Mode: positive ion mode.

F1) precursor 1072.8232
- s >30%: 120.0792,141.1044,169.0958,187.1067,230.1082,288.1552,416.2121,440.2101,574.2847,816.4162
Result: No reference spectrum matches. No confident formula. Retention time: 227 s.

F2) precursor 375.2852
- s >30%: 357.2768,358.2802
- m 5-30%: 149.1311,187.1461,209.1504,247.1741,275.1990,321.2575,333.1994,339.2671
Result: C24H39O3+; most likely C24H38O3 as [M+H]+. No structure assigned. This scan alone may not settle the call. Confidence 0.75. Retention time: 246 s.

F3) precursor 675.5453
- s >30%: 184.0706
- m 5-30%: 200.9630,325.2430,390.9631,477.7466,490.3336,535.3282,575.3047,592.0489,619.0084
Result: Best ion formula, uncertain: C37H76N2O6P+. Retention time: 298 s.

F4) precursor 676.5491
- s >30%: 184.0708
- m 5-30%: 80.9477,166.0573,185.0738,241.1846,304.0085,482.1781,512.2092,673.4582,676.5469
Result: Best ion formula, uncertain: C37H76N2O6P+. The selected precursor is its M+1 isotope peak. Retention time: 299 s.

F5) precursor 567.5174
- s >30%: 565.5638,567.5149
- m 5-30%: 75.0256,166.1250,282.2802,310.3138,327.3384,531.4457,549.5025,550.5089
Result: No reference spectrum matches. No confident formula. Mass differences fit H2O to 549.5025. Retention time: 310 s.

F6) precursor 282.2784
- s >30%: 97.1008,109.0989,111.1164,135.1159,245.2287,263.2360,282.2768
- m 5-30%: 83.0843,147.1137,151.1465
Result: C18H36NO+; most likely C18H35NO as [M+H]+. No structure assigned. Confidence 0.82. Retention time: 315 s.

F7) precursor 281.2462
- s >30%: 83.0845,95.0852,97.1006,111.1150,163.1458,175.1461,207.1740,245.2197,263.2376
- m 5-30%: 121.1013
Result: C18H33O2+; most likely C18H32O2 as [M+H]+. No structure assigned. Class: Fatty Acyls. Confidence 0.81. Retention time: 316 s.

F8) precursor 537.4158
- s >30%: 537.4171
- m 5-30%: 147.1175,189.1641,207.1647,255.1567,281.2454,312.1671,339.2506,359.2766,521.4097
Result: C30H58NaO6+; most likely C30H58O6 as [M+Na]+. No structure assigned. Another ion of the same compound would help confirm this. Confidence 0.80. Retention time: 328 s.

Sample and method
Organism or sample type: Homo sapiens
Mass spectrometer: maXis
Preparation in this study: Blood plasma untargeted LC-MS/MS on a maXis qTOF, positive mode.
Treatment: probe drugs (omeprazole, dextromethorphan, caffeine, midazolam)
Method: LC-MS/MS positive mode maXis
Time: 005 min after dosing
Material: blood plasma
Clinical group: after antibiotics
Dataset: INN - Drug Metabolism Blood
